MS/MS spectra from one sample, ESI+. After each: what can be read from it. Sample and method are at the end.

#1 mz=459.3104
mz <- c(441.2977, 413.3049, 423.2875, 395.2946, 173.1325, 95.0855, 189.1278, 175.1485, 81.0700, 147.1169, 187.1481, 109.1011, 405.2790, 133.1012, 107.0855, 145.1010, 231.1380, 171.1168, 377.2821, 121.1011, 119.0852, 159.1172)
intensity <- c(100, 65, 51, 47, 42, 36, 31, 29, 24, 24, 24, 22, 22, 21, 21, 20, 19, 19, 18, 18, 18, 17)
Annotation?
Ion formula C28H43O5+; adduct and structure open. Observed at 5.2 min.
Peak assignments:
- 413.3049 C27H41O3+ (CH2O2 lost)
- 405.2790 C28H37O2+ (3 H2O lost)
- 395.2946 C27H39O2+ (CH2O2 + H2O lost)
- 231.1380 C15H19O2+
- 189.1278 C13H17O+
- 187.1481 C14H19+
- 175.1485 C13H19+
- 173.1325 C13H17+
- 171.1168 C13H15+
- 159.1172 C12H15+
- 147.1169 C11H15+
- 145.1010 C11H13+
- 133.1012 C10H13+
- 121.1011 C9H13+
- 119.0852 C9H11+
- 109.1011 C8H13+
- 107.0855 C8H11+
- 95.0855 C7H11+
- 81.0700 C6H9+

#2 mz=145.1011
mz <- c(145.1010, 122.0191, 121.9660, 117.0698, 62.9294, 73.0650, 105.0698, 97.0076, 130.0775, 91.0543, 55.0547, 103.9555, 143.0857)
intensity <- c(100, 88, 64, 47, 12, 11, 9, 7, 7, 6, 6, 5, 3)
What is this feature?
Ion formula C11H13+; adduct and structure open. This scan alone may not settle the call. Some main peaks are unassigned, so the spectrum may be mixed. Observed at 5.2 min.

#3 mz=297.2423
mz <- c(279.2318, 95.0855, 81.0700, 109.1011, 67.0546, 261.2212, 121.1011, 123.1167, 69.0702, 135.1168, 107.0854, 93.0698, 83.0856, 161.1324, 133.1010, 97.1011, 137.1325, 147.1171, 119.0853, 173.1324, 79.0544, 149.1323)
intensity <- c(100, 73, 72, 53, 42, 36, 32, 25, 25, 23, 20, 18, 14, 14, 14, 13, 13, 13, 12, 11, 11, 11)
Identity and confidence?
A weak lead: FA 18:1;O2, C18H34O4, [M+H-H2O]+. Observed at 5.4 min.
Peak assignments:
- 279.2318 C18H31O2+ (H2O lost)
- 261.2212 C18H29O+ (2 H2O lost)
- 161.1324 C12H17+
- 149.1323 C11H17+
- 147.1171 C11H15+
- 137.1325 C10H17+
- 135.1168 C10H15+
- 133.1010 C10H13+
- 123.1167 C9H15+
- 121.1011 C9H13+
- 119.0853 C9H11+
- 109.1011 C8H13+
- 107.0854 C8H11+
- 97.1011 C7H13+
- 95.0855 C7H11+
- 93.0698 C7H9+
- 83.0856 C6H11+
- 81.0700 C6H9+
- 79.0544 C6H7+
- 69.0702 C5H9+
- 67.0546 C5H7+

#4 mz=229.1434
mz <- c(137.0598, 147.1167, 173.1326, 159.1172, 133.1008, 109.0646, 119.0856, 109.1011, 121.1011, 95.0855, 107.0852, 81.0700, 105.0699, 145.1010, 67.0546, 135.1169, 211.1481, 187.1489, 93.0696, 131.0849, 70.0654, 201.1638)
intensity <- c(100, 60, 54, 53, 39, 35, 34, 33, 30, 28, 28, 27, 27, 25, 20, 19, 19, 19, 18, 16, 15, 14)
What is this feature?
Fragments with one fitting formula: 135.1169 C10H15+, 121.1011 C9H13+, 109.1011 C8H13+, 109.0646 C7H9O+, 107.0852 C8H11+, 95.0855 C7H11+, 93.0696 C7H9+, 81.0700 C6H9+, 70.0654 C4H8N+, 67.0546 C5H7+. No formula scored well. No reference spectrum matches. Observed at 5.4 min.

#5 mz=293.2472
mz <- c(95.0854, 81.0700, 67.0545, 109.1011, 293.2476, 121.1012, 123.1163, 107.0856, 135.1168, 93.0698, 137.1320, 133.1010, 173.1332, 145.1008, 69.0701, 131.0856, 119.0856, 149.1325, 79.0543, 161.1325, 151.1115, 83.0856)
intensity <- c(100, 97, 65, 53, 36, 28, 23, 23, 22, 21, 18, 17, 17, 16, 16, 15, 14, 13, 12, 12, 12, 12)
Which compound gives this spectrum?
A weak lead: FA 18:3 methyl ester, C19H32O2, [M+H]+. Observed at 5.4 min.
Peak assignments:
- 293.2476 C19H33O2+ precursor
- 161.1325 C12H17+
- 151.1115 C10H15O+
- 149.1325 C11H17+
- 145.1008 C11H13+
- 137.1320 C10H17+
- 135.1168 C10H15+
- 133.1010 C10H13+
- 131.0856 C10H11+
- 123.1163 C9H15+
- 121.1012 C9H13+
- 119.0856 C9H11+
- 109.1011 C8H13+
- 107.0856 C8H11+
- 95.0854 C7H11+
- 93.0698 C7H9+
- 83.0856 C6H11+
- 81.0700 C6H9+
- 79.0543 C6H7+
- 69.0701 C5H9+
- 67.0545 C5H7+

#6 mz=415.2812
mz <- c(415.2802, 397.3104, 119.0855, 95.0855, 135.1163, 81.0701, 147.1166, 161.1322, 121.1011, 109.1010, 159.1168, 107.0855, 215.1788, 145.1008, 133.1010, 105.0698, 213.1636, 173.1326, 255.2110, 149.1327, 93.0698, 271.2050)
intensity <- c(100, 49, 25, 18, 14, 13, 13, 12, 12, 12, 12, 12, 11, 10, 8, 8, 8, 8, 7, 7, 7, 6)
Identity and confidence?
Ion formula C24H40NaO4+; adduct and structure open. Observed at 5.4 min.
Peak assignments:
- 415.2802 C24H40NaO4+ precursor
- 271.2050 C19H27O+
- 255.2110 C19H27+
- 215.1788 C16H23+
- 213.1636 C16H21+
- 173.1326 C13H17+
- 161.1322 C12H17+
- 159.1168 C12H15+
- 149.1327 C11H17+
- 147.1166 C11H15+
- 145.1008 C11H13+
- 135.1163 C10H15+
- 133.1010 C10H13+
- 121.1011 C9H13+
- 119.0855 C9H11+
- 109.1010 C8H13+
- 107.0855 C8H11+
- 105.0698 C8H9+
- 95.0855 C7H11+
- 93.0698 C7H9+
- 81.0701 C6H9+

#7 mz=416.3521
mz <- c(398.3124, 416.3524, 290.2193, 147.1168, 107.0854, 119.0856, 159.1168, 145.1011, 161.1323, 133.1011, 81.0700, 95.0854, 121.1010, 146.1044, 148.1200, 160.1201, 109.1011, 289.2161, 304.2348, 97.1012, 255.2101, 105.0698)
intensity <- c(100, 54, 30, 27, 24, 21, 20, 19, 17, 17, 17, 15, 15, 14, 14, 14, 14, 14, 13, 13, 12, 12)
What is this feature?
Ion formula C27H46NO2+; adduct and structure open. Observed at 5.4 min.
Peak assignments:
- 416.3524 C27H46NO2+ precursor
- 289.2161 C19H29O2+
- 255.2101 C19H27+
- 161.1323 C12H17+
- 159.1168 C12H15+
- 147.1168 C11H15+
- 145.1011 C11H13+
- 133.1011 C10H13+
- 121.1010 C9H13+
- 119.0856 C9H11+
- 109.1011 C8H13+
- 107.0854 C8H11+
- 105.0698 C8H9+
- 97.1012 C7H13+
- 95.0854 C7H11+
- 81.0700 C6H9+

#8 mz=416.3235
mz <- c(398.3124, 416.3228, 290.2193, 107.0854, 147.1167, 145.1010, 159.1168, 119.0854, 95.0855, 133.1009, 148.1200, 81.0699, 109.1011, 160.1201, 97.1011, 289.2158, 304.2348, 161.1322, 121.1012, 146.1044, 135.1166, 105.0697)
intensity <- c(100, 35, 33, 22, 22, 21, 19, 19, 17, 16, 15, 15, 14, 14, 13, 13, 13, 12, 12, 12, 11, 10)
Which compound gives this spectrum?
Ion formula C27H43O3+; adduct and structure open. The selected precursor is its M+1 isotope peak. Observed at 5.4 min.

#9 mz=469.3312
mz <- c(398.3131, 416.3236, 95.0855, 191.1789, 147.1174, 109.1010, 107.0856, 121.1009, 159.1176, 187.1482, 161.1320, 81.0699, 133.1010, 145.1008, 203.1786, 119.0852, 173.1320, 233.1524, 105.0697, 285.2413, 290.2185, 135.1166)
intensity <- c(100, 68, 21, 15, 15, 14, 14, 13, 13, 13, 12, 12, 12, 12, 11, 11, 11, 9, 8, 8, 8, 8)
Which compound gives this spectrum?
Best ion formula, uncertain: C30H45O4+. Observed at 5.5 min.
Peak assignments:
- 285.2413 C17H33O3+
- 203.1786 C15H23+
- 191.1789 C14H23+
- 187.1482 C14H19+
- 173.1320 C13H17+
- 161.1320 C12H17+
- 159.1176 C12H15+
- 147.1174 C11H15+
- 145.1008 C11H13+
- 135.1166 C10H15+
- 133.1010 C10H13+
- 121.1009 C9H13+
- 119.0852 C9H11+
- 109.1010 C8H13+
- 107.0856 C8H11+
- 105.0697 C8H9+
- 95.0855 C7H11+
- 81.0699 C6H9+

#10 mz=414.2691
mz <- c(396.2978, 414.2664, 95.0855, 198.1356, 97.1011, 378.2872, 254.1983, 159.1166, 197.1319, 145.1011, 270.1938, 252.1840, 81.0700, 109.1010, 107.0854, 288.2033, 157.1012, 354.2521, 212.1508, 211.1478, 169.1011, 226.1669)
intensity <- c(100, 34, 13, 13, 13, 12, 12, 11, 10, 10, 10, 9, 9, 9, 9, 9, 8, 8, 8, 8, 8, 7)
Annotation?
Fragments with one fitting formula: 169.1011 C13H13+, 159.1166 C12H15+, 157.1012 C12H13+, 145.1011 C11H13+, 109.1010 C8H13+, 107.0854 C8H11+, 97.1011 C7H13+, 95.0855 C7H11+, 81.0700 C6H9+. No formula scored well. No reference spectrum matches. Observed at 5.5 min.

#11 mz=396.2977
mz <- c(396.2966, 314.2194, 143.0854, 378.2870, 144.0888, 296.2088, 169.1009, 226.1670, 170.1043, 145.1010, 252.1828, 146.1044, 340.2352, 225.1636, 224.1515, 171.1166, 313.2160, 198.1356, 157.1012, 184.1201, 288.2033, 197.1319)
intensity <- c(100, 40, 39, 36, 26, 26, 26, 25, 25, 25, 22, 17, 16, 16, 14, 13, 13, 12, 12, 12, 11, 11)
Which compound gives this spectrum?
Neutral losses: H2O to 378.2870, C4H8 to 340.2352. Fragments with one fitting formula: 171.1166 C13H15+, 169.1009 C13H13+, 157.1012 C12H13+, 145.1010 C11H13+, 143.0854 C11H11+. No formula scored well. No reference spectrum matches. Observed at 5.5 min.

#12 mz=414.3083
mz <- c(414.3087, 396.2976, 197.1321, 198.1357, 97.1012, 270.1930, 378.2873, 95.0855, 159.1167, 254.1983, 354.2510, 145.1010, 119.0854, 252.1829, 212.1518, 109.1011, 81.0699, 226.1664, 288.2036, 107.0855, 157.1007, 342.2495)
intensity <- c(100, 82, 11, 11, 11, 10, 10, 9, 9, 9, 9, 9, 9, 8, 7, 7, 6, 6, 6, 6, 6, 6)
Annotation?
Ion formula C27H41O3+; adduct and structure open. The selected precursor is its M+1 isotope peak. Observed at 5.5 min.

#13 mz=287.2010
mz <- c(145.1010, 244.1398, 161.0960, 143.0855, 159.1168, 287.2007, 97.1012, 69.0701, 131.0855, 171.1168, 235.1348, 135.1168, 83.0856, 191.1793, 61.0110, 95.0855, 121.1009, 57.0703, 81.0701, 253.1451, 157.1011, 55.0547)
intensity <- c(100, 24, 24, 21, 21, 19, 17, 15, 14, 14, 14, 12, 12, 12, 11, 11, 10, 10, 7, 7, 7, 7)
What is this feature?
Best ion formula, uncertain: C19H27O2+. This scan alone may not settle the call. Observed at 5.5 min.
Peak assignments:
- 287.2007 C19H27O2+ precursor
- 191.1793 C14H23+ (C5H4O2 lost)
- 171.1168 C13H15+
- 161.0960 C11H13O+
- 159.1168 C12H15+
- 157.1011 C12H13+
- 145.1010 C11H13+
- 143.0855 C11H11+
- 135.1168 C10H15+
- 131.0855 C10H11+
- 121.1009 C9H13+
- 97.1012 C7H13+
- 95.0855 C7H11+
- 83.0856 C6H11+
- 81.0701 C6H9+
- 69.0701 C5H9+
- 57.0703 C4H9+
- 55.0547 C4H7+

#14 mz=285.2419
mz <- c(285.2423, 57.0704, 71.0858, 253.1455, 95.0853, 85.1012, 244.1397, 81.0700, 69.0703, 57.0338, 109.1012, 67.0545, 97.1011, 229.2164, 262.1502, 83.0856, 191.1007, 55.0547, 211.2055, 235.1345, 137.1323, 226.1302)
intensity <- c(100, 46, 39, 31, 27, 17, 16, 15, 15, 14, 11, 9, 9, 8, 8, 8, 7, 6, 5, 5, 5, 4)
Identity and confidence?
A weak lead: MG 14:0, C17H34O4, [M+H-H2O]+. Observed at 5.5 min.
Peak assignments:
- 285.2423 C17H33O3+ precursor
- 229.2164 C14H29O2+ (C3H4O lost)
- 211.2055 C14H27O+ (C3H6O2 lost)
- 137.1323 C10H17+
- 109.1012 C8H13+
- 97.1011 C7H13+
- 95.0853 C7H11+
- 85.1012 C6H13+
- 83.0856 C6H11+
- 81.0700 C6H9+
- 71.0858 C5H11+
- 69.0703 C5H9+
- 67.0545 C5H7+
- 57.0704 C4H9+
- 57.0338 C3H5O+
- 55.0547 C4H7+

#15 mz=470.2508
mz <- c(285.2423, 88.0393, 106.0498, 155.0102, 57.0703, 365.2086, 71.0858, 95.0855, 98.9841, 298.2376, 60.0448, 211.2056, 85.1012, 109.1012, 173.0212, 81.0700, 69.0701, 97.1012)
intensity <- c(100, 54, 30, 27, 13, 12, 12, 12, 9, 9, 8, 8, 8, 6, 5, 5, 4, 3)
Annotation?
A weak lead: LPS 14:0, C20H40NO9P, [M+H]+. Observed at 5.5 min.
Peak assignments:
- 365.2086 C17H34O6P+
- 298.2376 C17H32NO3+
- 285.2423 C17H33O3+
- 211.2056 C14H27O+
- 173.0212 C3H10O6P+
- 155.0102 C3H8O5P+
- 109.1012 C8H13+
- 106.0498 C3H8NO3+
- 98.9841 H4O4P+
- 95.0855 C7H11+
- 88.0393 C3H6NO2+
- 85.1012 C6H13+
- 81.0700 C6H9+
- 71.0858 C5H11+
- 60.0448 C2H6NO+
- 57.0703 C4H9+

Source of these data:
Source given for the study: environmental samples
MS platform: Q Exactive
Study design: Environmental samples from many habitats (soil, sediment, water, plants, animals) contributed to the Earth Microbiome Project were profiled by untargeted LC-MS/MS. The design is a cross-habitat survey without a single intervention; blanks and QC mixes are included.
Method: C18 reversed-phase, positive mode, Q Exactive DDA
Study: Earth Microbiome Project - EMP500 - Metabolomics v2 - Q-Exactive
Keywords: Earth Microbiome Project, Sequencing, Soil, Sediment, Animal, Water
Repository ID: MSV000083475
